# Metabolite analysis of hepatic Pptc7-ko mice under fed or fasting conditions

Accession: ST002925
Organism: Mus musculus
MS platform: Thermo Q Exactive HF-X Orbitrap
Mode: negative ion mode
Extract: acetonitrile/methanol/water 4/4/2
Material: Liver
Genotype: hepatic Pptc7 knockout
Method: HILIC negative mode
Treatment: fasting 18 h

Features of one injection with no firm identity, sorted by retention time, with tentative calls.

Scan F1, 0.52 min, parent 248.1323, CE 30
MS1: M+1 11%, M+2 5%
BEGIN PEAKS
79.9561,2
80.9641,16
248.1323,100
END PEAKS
Ion C11H22NO3S-, likely [M-H]- of C11H23NO3S; structure open. Class: Organic sulfonic acids and derivatives. Confidence 0.78.

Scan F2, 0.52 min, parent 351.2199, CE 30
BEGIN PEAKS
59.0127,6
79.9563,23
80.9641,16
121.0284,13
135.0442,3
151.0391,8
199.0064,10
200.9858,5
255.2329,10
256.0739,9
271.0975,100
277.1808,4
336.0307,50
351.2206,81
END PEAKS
Tentative composition C17H35O5S-. Another ion of the same compound would help confirm this. The spectrum may be mixed.

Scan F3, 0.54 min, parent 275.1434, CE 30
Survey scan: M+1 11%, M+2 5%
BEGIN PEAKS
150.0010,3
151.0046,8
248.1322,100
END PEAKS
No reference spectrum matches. Candidate ion formulas, none certain: C12H23N2O3S- (76% of fragment height). The first would be C12H24N2O3S as [M-H]-.

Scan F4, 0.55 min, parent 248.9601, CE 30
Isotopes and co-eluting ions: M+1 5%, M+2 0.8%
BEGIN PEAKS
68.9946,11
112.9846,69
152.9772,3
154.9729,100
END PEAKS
Likely inorganic or metal-containing ion. Confidence 0.80.

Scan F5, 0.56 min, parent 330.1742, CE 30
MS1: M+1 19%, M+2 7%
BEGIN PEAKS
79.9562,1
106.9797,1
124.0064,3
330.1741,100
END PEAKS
Assigned ions: 124.0064 C2H6NO3S-, 106.9797 C2H3O3S-. A weak lead: FA 14:2 amide of taurine, C16H29NO4S, [M-H]-. Confidence 0.71.

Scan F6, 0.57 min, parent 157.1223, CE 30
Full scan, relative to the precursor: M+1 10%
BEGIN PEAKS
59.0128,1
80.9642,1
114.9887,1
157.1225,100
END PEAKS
Ion C9H17O2-, likely [M-H]- of C9H18O2; structure open.

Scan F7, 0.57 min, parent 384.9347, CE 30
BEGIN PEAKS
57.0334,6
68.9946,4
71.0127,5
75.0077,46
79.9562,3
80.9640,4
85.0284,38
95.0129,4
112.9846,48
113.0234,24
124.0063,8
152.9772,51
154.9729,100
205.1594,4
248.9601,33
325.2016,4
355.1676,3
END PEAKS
Likely metal adduct ion. Confidence 0.51.

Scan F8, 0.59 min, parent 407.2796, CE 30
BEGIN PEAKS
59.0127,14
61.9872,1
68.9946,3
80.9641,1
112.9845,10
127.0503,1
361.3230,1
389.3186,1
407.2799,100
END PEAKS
Ion formula C24H39O5-; adduct and structure open. A better scan would help confirm this. Confidence 0.95. The spectrum may be mixed.

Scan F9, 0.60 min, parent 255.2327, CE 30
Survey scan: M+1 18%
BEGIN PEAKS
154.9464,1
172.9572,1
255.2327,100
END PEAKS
Ion C16H31O2-, likely [M-H]- of C16H32O2; structure open.

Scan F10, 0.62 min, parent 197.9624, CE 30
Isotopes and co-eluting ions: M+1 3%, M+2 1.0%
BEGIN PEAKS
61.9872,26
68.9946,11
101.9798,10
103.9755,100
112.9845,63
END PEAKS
Likely inorganic or metal-containing ion. Confidence 0.80.

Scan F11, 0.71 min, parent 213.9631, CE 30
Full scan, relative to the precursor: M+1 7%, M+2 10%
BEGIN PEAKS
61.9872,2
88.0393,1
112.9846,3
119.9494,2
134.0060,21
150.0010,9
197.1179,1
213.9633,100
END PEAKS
Main product ions: 150.0010 C7H4NOS-, 134.0060 C7H4NS-. [M-H]- of C7H5NO3S2; best candidate, uncertain: 2-Benzothiazolesulfonic acid, O=S(=O)(O)c1nc2ccccc2s1. Confidence 0.61.
Structure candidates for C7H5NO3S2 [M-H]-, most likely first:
  2-Benzothiazolesulfonic acid, O=S(=O)(O)c1nc2ccccc2s1, p=61%
  not listed, p=39%

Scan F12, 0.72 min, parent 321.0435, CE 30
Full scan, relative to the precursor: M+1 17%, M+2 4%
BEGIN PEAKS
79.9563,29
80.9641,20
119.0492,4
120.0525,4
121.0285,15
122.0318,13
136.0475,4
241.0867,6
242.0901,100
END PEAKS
Ion C15H13O6S-, likely [M-H]- of C15H14O6S; structure open. Some main peaks are unassigned, so the spectrum may be mixed.

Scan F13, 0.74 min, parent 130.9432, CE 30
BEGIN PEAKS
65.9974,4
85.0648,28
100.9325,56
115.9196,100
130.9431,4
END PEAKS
Likely inorganic or metal-containing ion. Confidence 0.80.

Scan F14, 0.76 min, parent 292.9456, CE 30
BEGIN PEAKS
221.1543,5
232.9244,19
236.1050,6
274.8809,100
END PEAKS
Likely inorganic or metal-containing ion. Confidence 0.80. The spectrum may be mixed.

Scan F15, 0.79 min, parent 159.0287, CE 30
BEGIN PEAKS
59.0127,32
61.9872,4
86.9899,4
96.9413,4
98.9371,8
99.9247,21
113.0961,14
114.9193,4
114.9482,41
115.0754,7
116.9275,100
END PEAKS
Ion formula C6H7O5-; adduct and structure open. The spectrum may be mixed.

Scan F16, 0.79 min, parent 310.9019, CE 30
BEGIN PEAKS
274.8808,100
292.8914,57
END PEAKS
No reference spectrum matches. Candidate ion formulas, none certain: C5H5Cl2O9S- (89% of fragment height).

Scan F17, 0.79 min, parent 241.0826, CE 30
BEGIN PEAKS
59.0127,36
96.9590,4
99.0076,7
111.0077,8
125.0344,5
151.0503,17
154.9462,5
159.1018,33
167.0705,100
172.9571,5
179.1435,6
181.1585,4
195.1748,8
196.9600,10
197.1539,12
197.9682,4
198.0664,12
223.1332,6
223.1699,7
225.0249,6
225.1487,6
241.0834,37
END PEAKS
Fragments: 167.0705 C9H11O3-, 151.0503 C7H7N2O2-, 111.0077 C5H3O3-, 59.0127 C2H3O2-. [M-H]- of C10H14N2O5; best candidate, uncertain: Thymidine, Cc1cn(C2CC(O)C(CO)O2)c(=O)[nH]c1=O. Confidence 0.57. The spectrum may be mixed.
Structure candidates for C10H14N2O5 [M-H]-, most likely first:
  Thymidine, Cc1cn(C2CC(O)C(CO)O2)c(=O)[nH]c1=O, p=57%
  COc1ccn(C2CC(O)C(CO)O2)c(=O)n1, p=3%
  not listed, p=40%

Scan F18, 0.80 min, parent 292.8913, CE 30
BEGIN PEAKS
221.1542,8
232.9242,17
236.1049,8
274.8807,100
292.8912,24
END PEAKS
Peaks explained: 274.8807 C5HCl2O7S-, 232.9242 C4H3Cl2O7-. Tentative composition C5H3Cl2O8S-. Confidence 0.70. The spectrum may be mixed.

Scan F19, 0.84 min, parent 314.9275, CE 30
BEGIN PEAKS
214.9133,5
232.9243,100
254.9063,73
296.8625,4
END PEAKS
Likely inorganic or metal-containing ion. Confidence 0.80.

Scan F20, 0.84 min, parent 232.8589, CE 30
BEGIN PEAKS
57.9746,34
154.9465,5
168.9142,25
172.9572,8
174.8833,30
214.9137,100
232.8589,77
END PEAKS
Likely inorganic or metal-containing ion. Confidence 0.80. The spectrum may be mixed.

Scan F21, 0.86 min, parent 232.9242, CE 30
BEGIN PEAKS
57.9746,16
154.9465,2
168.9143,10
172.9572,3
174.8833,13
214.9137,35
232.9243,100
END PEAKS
Likely inorganic or metal-containing ion. A better scan would help confirm this. Confidence 0.78.

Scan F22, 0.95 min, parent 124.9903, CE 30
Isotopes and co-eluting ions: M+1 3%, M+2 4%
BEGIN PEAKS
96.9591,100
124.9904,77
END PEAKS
Ion C2H5O4S-, likely [M-H]- of C2H6O4S; structure open. A better scan would help confirm this. Confidence 0.76.
Structure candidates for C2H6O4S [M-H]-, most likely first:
  Isethionic acid, O=S(=O)(O)CCO, p=39%
  Ethyl sulfate, CCOS(=O)(=O)O, p=15%
  not listed, p=46%
